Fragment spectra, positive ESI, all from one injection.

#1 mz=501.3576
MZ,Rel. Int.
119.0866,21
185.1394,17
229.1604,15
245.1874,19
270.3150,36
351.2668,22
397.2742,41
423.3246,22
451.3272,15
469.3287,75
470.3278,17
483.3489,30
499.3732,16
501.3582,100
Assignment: C31H49O5+; most likely C31H48O5 as [M+H]+. No structure assigned. RT 8.4 min.

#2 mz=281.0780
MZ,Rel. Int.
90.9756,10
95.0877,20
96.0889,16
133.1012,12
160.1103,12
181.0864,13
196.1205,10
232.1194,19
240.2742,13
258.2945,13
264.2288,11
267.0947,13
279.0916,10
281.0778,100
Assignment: Tentative composition C15H14NaO4+. This ion alone may not settle the call. RT 8.4 min.

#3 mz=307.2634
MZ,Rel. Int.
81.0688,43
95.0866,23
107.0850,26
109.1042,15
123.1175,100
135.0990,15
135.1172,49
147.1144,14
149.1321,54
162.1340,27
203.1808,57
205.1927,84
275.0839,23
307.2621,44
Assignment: Composition C20H35O2+; not identified further. This scan alone may not settle the call. RT 8.5 min.

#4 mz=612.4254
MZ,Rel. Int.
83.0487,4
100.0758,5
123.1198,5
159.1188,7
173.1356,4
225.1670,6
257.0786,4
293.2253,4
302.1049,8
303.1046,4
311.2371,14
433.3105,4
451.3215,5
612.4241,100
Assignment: By mass alone: 100.0758 C5H10NO+. RT 8.5 min.

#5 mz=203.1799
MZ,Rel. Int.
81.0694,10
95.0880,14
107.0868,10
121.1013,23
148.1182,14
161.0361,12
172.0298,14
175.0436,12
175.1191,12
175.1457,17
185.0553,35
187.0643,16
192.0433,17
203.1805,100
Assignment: Tentative composition C15H23+. RT 8.5 min.

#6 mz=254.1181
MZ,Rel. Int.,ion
97.1001,6,
105.0336,100,C7H5O+
106.0364,14,
107.0857,5,C8H11+
110.1066,5,
116.9487,9,
125.9855,8,
147.0841,9,
149.0989,5,
153.0075,5,
183.0791,7,
209.1435,10,
242.0959,6,
254.1190,60,C16H16NO2+ precursor
Assignment: Composition C16H16NO2+; not identified further. This scan alone may not settle the call. Confidence 0.97. RT 8.5 min.

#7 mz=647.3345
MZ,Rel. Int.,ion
314.1875,2,
335.1624,100,C20H24NaO3+
336.1642,18,
337.1048,11,C18H18NaO5+
338.1123,4,
Assignment: Tentative composition C40H48NaO6+. Confidence 0.61. RT 8.6 min.

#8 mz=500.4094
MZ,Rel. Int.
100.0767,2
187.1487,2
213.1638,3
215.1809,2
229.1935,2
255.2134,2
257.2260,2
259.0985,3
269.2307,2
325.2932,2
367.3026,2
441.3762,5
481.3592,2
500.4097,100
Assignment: Unassigned. RT 8.6 min.

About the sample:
Sample origin: Citrus sinensis
MS platform: maXis 4G
Preparation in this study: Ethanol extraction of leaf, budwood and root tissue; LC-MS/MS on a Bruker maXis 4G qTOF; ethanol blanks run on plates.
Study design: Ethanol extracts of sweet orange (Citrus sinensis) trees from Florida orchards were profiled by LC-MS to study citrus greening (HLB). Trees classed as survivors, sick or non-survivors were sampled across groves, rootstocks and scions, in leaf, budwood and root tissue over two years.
Extract: ethanol
Disease rating: 4
Setting: orchard grove
Health: Sick
Genotype: rootstock Swingle
Strain: Valencia scion
Material: Roots
Data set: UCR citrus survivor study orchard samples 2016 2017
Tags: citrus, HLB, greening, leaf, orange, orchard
